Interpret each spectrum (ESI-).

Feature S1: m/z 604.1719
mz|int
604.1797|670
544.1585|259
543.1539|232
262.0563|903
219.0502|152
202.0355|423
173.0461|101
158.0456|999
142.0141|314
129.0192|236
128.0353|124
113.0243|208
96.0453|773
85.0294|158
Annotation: Low-mass fragments fit 173.0461 C8H5N4O-, 158.0456 C6H8NO4-, 142.0141 C5H4NO4-, 129.0192 C5H5O4-, 128.0353 C5H6NO3-, 113.0243 C5H5O3-, 96.0453 C5H6NO-, 85.0294 C4H5O2-. Possible markers: 113.0243 (hexuronic acid or hexose fragment). No formula scored well. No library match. Retention 0.7 min. Energy setting: 30.

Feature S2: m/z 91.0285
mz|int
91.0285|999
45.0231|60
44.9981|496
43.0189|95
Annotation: Mass differences fit CH2O2 to 45.0231. Low-mass fragments fit 43.0189 C2H3O-. No formula scored well. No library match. Retention 1.0 min. Energy setting: 30.

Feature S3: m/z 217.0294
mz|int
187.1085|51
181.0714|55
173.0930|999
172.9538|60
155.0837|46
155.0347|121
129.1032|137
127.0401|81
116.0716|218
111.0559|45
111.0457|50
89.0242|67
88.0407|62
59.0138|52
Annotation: Low-mass fragments fit 155.0347 C7H7O4-, 127.0401 C6H7O3-, 89.0242 C3H5O3-, 88.0407 C3H6NO2-, 59.0138 C2H3O2-. No formula scored well. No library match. The spectrum may be mixed. Retention 1.2 min. Energy setting: 30.

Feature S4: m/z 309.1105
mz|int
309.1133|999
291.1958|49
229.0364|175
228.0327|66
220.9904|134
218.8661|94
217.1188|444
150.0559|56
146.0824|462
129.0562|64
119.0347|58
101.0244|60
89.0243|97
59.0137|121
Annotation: Low-mass fragments fit 146.0824 C6H12NO3-, 119.0347 C4H7O4-, 101.0244 C4H5O3-, 89.0243 C3H5O3-, 59.0137 C2H3O2-. Possible markers: 89.0243 (lactate). No formula scored well. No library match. Retention 1.3 min. Energy setting: 30.

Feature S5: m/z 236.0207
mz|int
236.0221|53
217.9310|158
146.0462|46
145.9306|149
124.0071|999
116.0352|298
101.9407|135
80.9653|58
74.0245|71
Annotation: No formula scored well. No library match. Retention 0.8 min. Energy setting: 30.

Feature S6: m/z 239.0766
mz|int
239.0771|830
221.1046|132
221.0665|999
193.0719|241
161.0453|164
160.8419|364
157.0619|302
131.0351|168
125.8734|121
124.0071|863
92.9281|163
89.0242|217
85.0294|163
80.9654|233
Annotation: Ion formula C8H15O8-; adduct and structure open. Retention 0.7 min. Energy setting: 30.

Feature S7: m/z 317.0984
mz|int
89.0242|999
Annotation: Best ion formula, uncertain: C12H17N2O8-. Estimated probability 0.73. Retention 1.1 min. Energy setting: 30.
Annotated peaks: 89.0242 C3H5O3-

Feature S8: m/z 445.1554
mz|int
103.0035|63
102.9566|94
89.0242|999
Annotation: Best ion formula, uncertain: C16H29O14-. Estimated probability 0.53. Retention 0.8 min. Energy setting: 30.
Annotated peaks: 89.0242 C3H5O3- | 103.0035 C3H3O4-

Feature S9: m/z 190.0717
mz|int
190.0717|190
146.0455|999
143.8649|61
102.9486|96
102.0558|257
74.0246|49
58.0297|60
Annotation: Tentatively N-lactoylthreonine, CC(O)C(=O)NC(C(=O)O)C(C)O (C7H13NO5, [M-H]-). Class: Carboxylic acids and derivatives. Estimated probability 0.66. Retention 1.1 min. Energy setting: 30.
Annotated peaks: 58.0297 C2H4NO- (C5H8O4 lost) | 74.0246 C2H4NO2- (C5H8O3 lost) | 102.0558 C4H8NO2- (C3H4O3 lost) | 146.0455 C5H8NO4- (C2H4O lost) | 190.0717 C7H12NO5- (precursor)
Candidates for C7H13NO5 [M-H]-, with the chance of each: 66% N-lactoylthreonine, CC(O)C(=O)NC(C(=O)O)C(C)O | 34% none of these

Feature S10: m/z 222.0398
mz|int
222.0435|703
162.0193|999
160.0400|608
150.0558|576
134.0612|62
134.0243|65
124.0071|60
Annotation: Mass differences fit C2H4O2 to 162.0193. Candidate ion formulas, none certain: C10H8NO5- (score 0.81, explains 67%). If right, neutral C10H9NO5, [M-H]-. Under C10H8NO5-: main product ions: 160.0400 C9H6NO2-, 150.0558 C8H8NO2-, 134.0612 C8H8NO-, 134.0243 C7H4NO2-. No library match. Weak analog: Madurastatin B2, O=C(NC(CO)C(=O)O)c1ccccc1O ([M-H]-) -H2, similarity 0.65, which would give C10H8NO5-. Retention 1.1 min. Energy setting: 30.

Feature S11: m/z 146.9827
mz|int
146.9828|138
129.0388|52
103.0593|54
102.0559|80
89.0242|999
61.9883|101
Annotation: No formula scored well. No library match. Retention 0.8 min. Energy setting: 30.

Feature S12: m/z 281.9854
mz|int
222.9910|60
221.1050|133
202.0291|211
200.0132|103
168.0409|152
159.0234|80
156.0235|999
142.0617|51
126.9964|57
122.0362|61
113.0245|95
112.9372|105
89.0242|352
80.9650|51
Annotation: Best ion formula, uncertain: C6H8N3O6S2-. Estimated probability 0.51. Retention 0.9 min. Energy setting: 30.
Annotated peaks: 80.9650 HO3S- | 89.0242 C3H5O3- (C3H3N3O3S2 lost) | 112.9372 HO3S2- (C6H7N3O3 lost) | 113.0245 C5H5O3- (CH3N3O3S2 lost) | 122.0362 C5H4N3O- (CH4O5S2 lost) | 126.9964 C4H3N2OS- (C2H5NO5S lost) | 142.0617 C5H8N3O2- (CO4S2 lost) | 156.0235 C5H6N3OS- (CH2O5S lost) | 159.0234 C5H7N2O2S- (CHNO4S lost) | 168.0409 C6H6N3O3- (H2O3S2 lost) | 200.0132 C6H6N3O3S- (H2O3S lost) | 202.0291 C6H8N3O3S- (SO3 lost)

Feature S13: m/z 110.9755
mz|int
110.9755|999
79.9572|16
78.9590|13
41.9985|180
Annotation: Ion formula CH3O4S-; adduct and structure open. The spectrum may be mixed. Retention 0.8 min. Energy setting: 30.

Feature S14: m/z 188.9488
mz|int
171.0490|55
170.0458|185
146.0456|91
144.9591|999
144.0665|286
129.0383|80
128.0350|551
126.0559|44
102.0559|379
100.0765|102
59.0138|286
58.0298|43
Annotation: Mass differences fit CO2 to 144.9591. No formula scored well. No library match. Retention 1.0 min. Energy setting: 30.

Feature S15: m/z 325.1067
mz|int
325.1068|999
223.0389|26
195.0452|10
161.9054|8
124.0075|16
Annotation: [M-H]- of C11H22N2O7S, probably CC(C)(CO)C(O)C(=O)NCCC(=O)NCCS(=O)(=O)O. Class: Carboxylic acids and derivatives. Estimated probability 0.78. Retention 1.1 min. Energy setting: 30.
Annotated peaks: 124.0075 C2H6NO3S- taurine | 223.0389 C6H11N2O5S- from *C(=O)NCCC(=O)NCCS(=O)(=O)O | 325.1068 C11H21N2O7S- (precursor)
Candidates for C11H22N2O7S [M-H]-, with the chance of each: 78% CC(C)(CO)C(O)C(=O)NCCC(=O)NCCS(=O)(=O)O | 22% none of these

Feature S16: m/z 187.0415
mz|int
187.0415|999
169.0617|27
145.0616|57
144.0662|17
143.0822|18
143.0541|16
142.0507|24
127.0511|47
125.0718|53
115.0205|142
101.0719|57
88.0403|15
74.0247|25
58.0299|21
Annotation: Low-mass fragments fit 127.0511 C5H7N2O2-, 125.0718 C6H9N2O-. No formula scored well. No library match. Retention 1.0 min. Energy setting: 30.

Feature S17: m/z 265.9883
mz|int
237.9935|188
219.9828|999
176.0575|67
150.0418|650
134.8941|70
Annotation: Mass differences fit CH2O2 to 219.9828. No formula scored well. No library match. The spectrum may be mixed. Retention 1.1 min. Energy setting: 30.

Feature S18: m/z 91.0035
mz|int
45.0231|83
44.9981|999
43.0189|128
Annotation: The ion at 44.9981 would be the monomer if this is a proton-bound dimer. Mass differences fit CH2O2 to 44.9981. Low-mass fragments fit 43.0189 C2H3O-. No formula scored well. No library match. The spectrum may be mixed. Retention 1.0 min. Energy setting: 30.

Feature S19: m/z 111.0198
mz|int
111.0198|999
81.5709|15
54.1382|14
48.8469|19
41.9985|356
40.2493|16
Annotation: Likely formula C4H4N2O2 ([M-H]-, ion C4H3N2O2-). This scan alone may not settle the call. Estimated probability 0.74. Retention 1.3 min. Energy setting: 30.
Annotated peaks: 41.9985 CNO- (C3H3NO lost) | 111.0198 C4H3N2O2- (precursor)

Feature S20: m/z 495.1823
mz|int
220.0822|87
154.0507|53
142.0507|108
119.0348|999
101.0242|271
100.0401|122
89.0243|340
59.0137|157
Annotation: Tentatively (NAG)(NAM)-None, CC(=O)NC1C(OC2C(CO)OC(O)C(NC(C)=O)C2OC(C)C(=O)O)OC(CO)C(O)C1O (C19H32N2O13, [M-H]-). Class: Organooxygen compounds. Estimated probability 0.55. Retention 1.0 min. Energy setting: 30.
Annotated peaks: 59.0137 C2H3O2- | 89.0243 C3H5O3- | 100.0401 C4H6NO2- | 101.0242 C4H5O3- | 119.0348 C4H7O4- | 142.0507 C6H8NO3- | 154.0507 C7H8NO3- | 220.0822 C8H14NO6-
Candidates for C19H32N2O13 [M-H]-, with the chance of each: 55% (NAG)(NAM)-None, CC(=O)NC1C(OC2C(CO)OC(O)C(NC(C)=O)C2OC(C)C(=O)O)OC(CO)C(O)C1O | 6% CC(=O)NC(C=O)C(OC(C)C(=O)O)C(OC1OC(CO)C(O)C(O)C1NC(C)=O)C(O)CO | 4% CC(=O)NC1C(OC2C(O)C(CO)OC(OC(C=O)CO)C2NC(C)=O)OC(CO)C(O)C1O | 3% CCOC(=O)CC(=O)NC1C(O)OC(CO)C(OC2OC(CO)C(O)C(O)C2NC(C)=O)C1O | 3% CC(=O)NC1C(O)OC(CO)C(O)C1OC(C)(C(=O)O)C1OC(CO)C(O)C(O)C1NC(C)=O | 29% none of these

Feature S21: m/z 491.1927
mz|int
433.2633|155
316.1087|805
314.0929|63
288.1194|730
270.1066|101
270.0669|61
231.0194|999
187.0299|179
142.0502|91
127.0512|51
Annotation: Low-mass fragments fit 142.0502 C6H8NO3-, 127.0512 C5H7N2O2-. No formula scored well. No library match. Retention 1.1 min. Energy setting: 30.

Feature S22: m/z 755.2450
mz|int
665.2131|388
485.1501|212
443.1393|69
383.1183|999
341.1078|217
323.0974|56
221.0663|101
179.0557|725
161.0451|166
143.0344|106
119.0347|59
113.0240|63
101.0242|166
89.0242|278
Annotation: Likely formula C26H46O22 ([M+HCOO]-, ion C27H47O24-). Estimated probability 0.77. Retention 0.8 min. Energy setting: 30.
Annotated peaks: 89.0242 C3H5O3- | 101.0242 C4H5O3- | 113.0240 C5H5O3- | 119.0347 C4H7O4- | 143.0344 C6H7O4- | 161.0451 C6H9O5- | 179.0557 C6H11O6- | 221.0663 C8H13O7- | 323.0974 C12H19O10- | 341.1078 C12H21O11- | 383.1183 C14H23O12- | 443.1393 C16H27O14- | 485.1501 C18H29O15- | 665.2131 C24H41O21- (C3H6O3 lost)

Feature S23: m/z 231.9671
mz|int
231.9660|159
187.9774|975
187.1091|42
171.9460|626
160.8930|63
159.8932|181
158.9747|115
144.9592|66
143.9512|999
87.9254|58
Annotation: Reads as inorganic or metal-containing ion. Estimated probability 0.80. Retention 1.0 min. Energy setting: 30.

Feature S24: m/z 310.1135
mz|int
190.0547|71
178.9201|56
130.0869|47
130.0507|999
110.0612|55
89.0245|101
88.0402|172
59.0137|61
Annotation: Best ion formula, uncertain: C11H20NO9-. Estimated probability 0.67. Retention 1.1 min. Energy setting: 30.
Annotated peaks: 59.0137 C2H3O2- | 88.0402 C3H6NO2- | 89.0245 C3H5O3- | 110.0612 C6H8NO- | 130.0507 C5H8NO3- (C6H12O6 lost) | 130.0869 C6H12NO2- (C5H8O7 lost)

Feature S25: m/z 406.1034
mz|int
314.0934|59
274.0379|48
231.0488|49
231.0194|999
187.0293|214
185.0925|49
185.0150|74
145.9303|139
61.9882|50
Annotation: Candidate ion formulas, none certain: C21H16N3O6- (score 0.75, explains 64%). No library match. Retention 1.1 min. Energy setting: 30.

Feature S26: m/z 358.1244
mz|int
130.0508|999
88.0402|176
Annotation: Best ion formula, uncertain: C14H20N3O8-. This ion alone may not settle the call. Estimated probability 0.64. Retention 1.1 min. Energy setting: 30.
Annotated peaks: 88.0402 C3H6NO2- | 130.0508 C5H8NO3-

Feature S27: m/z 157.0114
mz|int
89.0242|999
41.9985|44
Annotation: Tentatively Lactic acid, CC(O)C(=O)O (C3H6O3, [M-H+HCOONa]-). This ion alone may not settle the call. Estimated probability 0.58. Retention 0.8 min. Energy setting: 30.
Annotated peaks: 89.0242 C3H5O3- (CHNaO2 lost)

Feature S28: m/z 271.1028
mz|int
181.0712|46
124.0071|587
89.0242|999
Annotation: Likely formula C9H20O9 ([M-H]-, ion C9H19O9-). Estimated probability 0.76. Retention 0.8 min. Energy setting: 30.
Annotated peaks: 89.0242 C3H5O3- (C6H14O6 lost) | 181.0712 C6H13O6- (C3H6O3 lost)

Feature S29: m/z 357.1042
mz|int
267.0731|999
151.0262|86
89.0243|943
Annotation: Candidate ion formulas, none certain: C13H17N4O8- (score 0.82, explains 90%). If right, neutral C13H18N4O8, [M-H]-. Under C13H17N4O8-: assigned ions: 267.0731 C10H11N4O5-, 151.0262 C5H3N4O2-, 89.0243 C3H5O3-. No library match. Retention 1.2 min. Energy setting: 30.

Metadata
Sample origin: Mus musculus
MS platform: Thermo Orbitrap Exploris 120
This injection: dose: 24 mg/kg; strain: C57BL/6J; time: 8 weeks; extract: 80% methanol-water; material: ileal contents; treatment: sodium fluoride (gavage)
Data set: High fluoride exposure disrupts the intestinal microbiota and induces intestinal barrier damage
